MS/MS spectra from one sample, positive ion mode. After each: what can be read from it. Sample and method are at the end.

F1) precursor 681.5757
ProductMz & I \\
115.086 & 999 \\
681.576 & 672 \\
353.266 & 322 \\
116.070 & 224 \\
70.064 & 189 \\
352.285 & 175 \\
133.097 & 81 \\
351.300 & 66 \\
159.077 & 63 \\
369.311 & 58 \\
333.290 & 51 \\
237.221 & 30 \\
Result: [M+H]+ of C40H76N2O6; a weak lead is CCCCCCCCCCCCCC(CC(=O)NC(CCCN)C(=O)O)OC(=O)CC(O)CCCCCCCC1CC1CCCCCC or something close to it. Likely class: Carboxylic acids and derivatives. Elutes at 845 s.
Assigned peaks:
70.064 C4H8N+
115.086 C5H11N2O+
116.070 C5H10NO2+
133.097 C5H13N2O2+
159.077 C6H11N2O3+
333.290 C21H37N2O+
351.300 C21H39N2O2+
352.285 C21H38NO3+
369.311 C21H41N2O3+
681.576 C40H77N2O6+ (precursor)
Structure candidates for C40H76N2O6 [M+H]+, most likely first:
CCCCCCCCCCCCCC(CC(=O)NC(CCCN)C(=O)O)OC(=O)C(O)CCCCCCCCC1CC1CCCCCC (30%)
CCCCCCCCCCCCCC(CC(=O)NC(CCCN)C(=O)O)OC(=O)CC(O)CCCCCCCC1CC1CCCCCC (30%)
not listed (40%)

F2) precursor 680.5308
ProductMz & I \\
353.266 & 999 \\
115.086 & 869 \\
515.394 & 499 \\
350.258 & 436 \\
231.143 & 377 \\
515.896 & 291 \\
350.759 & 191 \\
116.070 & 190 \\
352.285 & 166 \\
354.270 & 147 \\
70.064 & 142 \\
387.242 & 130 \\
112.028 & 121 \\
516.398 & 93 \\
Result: By mass alone: 116.070 C5H10NO2+, 115.086 C5H11N2O+, 70.064 C4H8N+. Elutes at 863 s.

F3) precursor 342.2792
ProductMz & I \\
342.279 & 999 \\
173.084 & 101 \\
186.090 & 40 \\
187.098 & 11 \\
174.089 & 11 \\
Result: [M+H]+ of C23H35NO; a weak lead is Dihydroevocarpine, CCCCCCCCCCCCCc1cc(=O)c2ccccc2n1C or something close to it. Elutes at 872 s.
Assigned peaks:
173.084 C11H11NO+•
186.090 C12H12NO+
187.098 C12H13NO+•
342.279 C23H36NO+ (precursor)
Structure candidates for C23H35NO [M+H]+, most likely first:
Dihydroevocarpine, CCCCCCCCCCCCCc1cc(=O)c2ccccc2n1C (62%)
not listed (38%)

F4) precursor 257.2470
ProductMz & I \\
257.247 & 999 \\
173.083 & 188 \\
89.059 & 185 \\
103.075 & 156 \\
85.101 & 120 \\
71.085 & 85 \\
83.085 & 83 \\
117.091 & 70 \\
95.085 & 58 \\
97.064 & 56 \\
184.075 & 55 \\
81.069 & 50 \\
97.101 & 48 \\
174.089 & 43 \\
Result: The ion is C16H33O2+. Likely class: Fatty Acyls. Elutes at 921 s.
Assigned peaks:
71.085 C5H11+
81.069 C6H9+
83.085 C6H11+
85.101 C6H13+
95.085 C7H11+
97.064 C6H9O+
97.101 C7H13+
103.075 C5H11O2+
117.091 C6H13O2+
257.247 C16H33O2+ (precursor)

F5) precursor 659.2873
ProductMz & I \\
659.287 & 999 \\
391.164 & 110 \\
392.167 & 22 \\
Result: [M+Na]+ of C33H50O8P2; best candidate, uncertain: CC(C)(C)c1ccc(OP2(=O)OCC3(CO2)COP(=O)(Oc2ccc(C(C)(C)C)cc2C(C)(C)C)OC3)c(C(C)(C)C)c1. This ion alone may not settle the call. Elutes at 923 s.

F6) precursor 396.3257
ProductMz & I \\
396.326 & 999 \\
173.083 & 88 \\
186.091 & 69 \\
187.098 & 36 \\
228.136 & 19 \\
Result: Ion C27H42NO+, likely [M+H]+ of C27H41NO; structure open. Likely class: Quinolines and derivatives. Elutes at 970 s.
Assigned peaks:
173.083 C11H11NO+•
186.091 C12H12NO+
187.098 C12H13NO+•
396.326 C27H42NO+ (precursor)

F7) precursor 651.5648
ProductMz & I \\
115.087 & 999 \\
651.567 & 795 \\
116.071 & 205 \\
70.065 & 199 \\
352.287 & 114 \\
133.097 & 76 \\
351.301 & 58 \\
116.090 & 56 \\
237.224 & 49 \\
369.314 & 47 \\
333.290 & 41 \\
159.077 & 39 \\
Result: [M+H]+ of C39H74N2O5; a weak lead is CCCCCCCCC=CCCCCCCCCCCCC(=O)OC(CCCCC)CCCCCC(=O)NC(CCCN)C(=O)O or something close to it. Likely class: Carboxylic acids and derivatives. Elutes at 1022 s.
Assigned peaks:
70.065 C4H8N+
115.087 C5H11N2O+
116.071 C5H10NO2+
133.097 C5H13N2O2+
333.290 C21H37N2O+
351.301 C21H39N2O2+
352.287 C24H36N2+•
651.567 C39H75N2O5+ (precursor)

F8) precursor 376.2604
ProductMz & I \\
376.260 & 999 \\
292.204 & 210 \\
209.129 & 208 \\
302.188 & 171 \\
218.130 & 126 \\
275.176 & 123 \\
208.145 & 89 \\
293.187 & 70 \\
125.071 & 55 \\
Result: [M+H]+ of C21H33N3O3; best candidate, uncertain: CC(C)(C)C(=O)Nc1cc(NC(=O)C(C)(C)C)cc(NC(=O)C(C)(C)C)c1. Likely class: Benzene and substituted derivatives. Elutes at 1155 s.
Assigned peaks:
125.071 C6H9N2O+
209.129 C11H17N2O2+
275.176 C16H23N2O2+
292.204 C18H28O3+•
293.187 C16H25N2O3+
376.260 C21H34N3O3+ (precursor)
Structure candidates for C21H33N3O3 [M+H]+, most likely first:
CC(C)(C)C(=O)Nc1cc(NC(=O)C(C)(C)C)cc(NC(=O)C(C)(C)C)c1 (70%)
not listed (30%)

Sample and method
Sample origin: Burkholderia
MS platform: impact
Strain: Burkholderia ambifaria H14274
Extract: ethyl acetate
Medium: LB
Time: 48 h
Project: Burkholderia trimethoprim LB
Accession: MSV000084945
